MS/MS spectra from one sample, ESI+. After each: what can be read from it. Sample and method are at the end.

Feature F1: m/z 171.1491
55.0546:455 C4H7+
69.0700:176 C5H9+
72.0444:866 C3H6NO+ (C6H13N lost)
72.0808:199 C4H10N+ (C5H9NO lost)
79.0544:127 C6H7+ (C3H12N2O lost)
81.0699:93 C6H9+ (C3H10N2O lost)
83.0855:311 C6H11+ (C3H8N2O lost)
84.0443:91 C4H6NO+ (C5H13N lost)
86.0964:155 C5H12N+ (C4H7NO lost)
89.0710:797 C3H9N2O+ (C6H10 lost)
97.1013:132 C7H13+ (C2H6N2O lost)
107.0856:108 C8H11+ (CH8N2O lost)
125.0965:93 C8H13O+ (CH6N2 lost)
171.1492:999 C9H19N2O+ precursor
Call: C9H19N2O+; most likely C9H18N2O as [M+H]+. No structure assigned. tR 0.6 min.
Candidates for C9H18N2O [M+H]+, with the chance of each: 3-Cyclohexyl-1,1-dimethylurea, CN(C)C(=O)NC1CCCCC1, p=22%; other, p=78%

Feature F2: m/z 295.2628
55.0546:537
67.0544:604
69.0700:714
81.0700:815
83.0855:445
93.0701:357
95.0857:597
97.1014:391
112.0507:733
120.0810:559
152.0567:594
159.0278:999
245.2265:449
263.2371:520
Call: Precursor loses CH4O to 263.2371. By mass alone: 97.1014 C7H13+, 95.0857 C7H11+, 93.0701 C7H9+, 83.0855 C6H11+, 81.0700 C6H9+, 69.0700 C5H9+, 67.0544 C5H7+, 55.0546 C4H7+. Formula: undetermined. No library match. tR 0.6 min.

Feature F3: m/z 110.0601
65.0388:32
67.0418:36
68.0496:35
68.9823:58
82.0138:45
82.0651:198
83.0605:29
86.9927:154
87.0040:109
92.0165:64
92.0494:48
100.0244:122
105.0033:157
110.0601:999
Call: Composition C6H8NO+; not identified further. This scan alone may not settle the call. tR 0.6 min.

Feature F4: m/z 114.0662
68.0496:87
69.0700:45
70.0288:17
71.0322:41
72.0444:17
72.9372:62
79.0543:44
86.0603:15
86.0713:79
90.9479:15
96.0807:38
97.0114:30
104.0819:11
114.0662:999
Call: Composition C4H8N3O+; not identified further. tR 0.6 min.

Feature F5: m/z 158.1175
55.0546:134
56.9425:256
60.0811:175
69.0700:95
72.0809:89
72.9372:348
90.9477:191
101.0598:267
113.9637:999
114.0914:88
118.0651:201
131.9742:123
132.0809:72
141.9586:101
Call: Tentative composition C8H16NO2+. Some main peaks are unassigned, so the spectrum may be mixed. tR 0.6 min.

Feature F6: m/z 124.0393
68.0496:8 C4H6N+ (C2O2 lost)
78.0339:17 C5H4N+ (CH2O2 lost)
80.0495:127 C5H6N+ (CO2 lost)
81.0529:76
96.0444:133 C5H6NO+ (CO lost)
97.0477:20
107.0321:6
112.0391:9
124.0394:999 C6H6NO2+ precursor
Call: [M+H]+ of C6H5NO2; a weak lead is nicotinic acid, O=C(O)c1cccnc1 or something close to it. Likely class: Pyridines and derivatives. tR 0.6 min.
Candidates for C6H5NO2 [M+H]+, with the chance of each: nicotinic acid, O=C(O)c1cccnc1, p=43%; other, p=57%

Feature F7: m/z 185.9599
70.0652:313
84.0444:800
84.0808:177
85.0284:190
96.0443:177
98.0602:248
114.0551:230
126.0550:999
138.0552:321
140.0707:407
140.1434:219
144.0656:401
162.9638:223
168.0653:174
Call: Formula: undetermined. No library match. tR 0.6 min.

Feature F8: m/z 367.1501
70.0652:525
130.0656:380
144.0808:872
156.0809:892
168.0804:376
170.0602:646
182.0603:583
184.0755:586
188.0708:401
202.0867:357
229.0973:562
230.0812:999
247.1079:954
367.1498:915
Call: Candidate ion formulas, none certain: C17H23N2O7+ (score 0.92, explains 96%). Top candidate: [M+H]+ of C17H22N2O7. Under C17H23N2O7+: fragments: 247.1079 C13H15N2O3+, 230.0812 C13H12NO3+, 229.0973 C13H13N2O2+, 202.0867 C12H12NO2+, 188.0708 C11H10NO2+, 184.0755 C12H10NO+, 182.0603 C12H8NO+, 170.0602 C11H8NO+, 168.0804 C12H10N+, 156.0809 C11H10N+, 144.0808 C10H10N+, 130.0656 C9H8N+, 70.0652 C4H8N+. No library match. tR 0.6 min.

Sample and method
Sample origin: Mus musculus
Mass spectrometer: Q Exactive
Preparation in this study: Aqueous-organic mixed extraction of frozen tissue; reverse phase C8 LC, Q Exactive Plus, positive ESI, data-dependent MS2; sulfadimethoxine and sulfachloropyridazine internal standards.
Health: Chagas disease
Material: large intestine tissue
Treatment: Trypanosoma cruzi infection
Method: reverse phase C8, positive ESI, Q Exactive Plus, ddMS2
Time: 12 days post infection
Setting: 5 cm from anus
Dataset: Mice GIMap Large-Intestine Positive
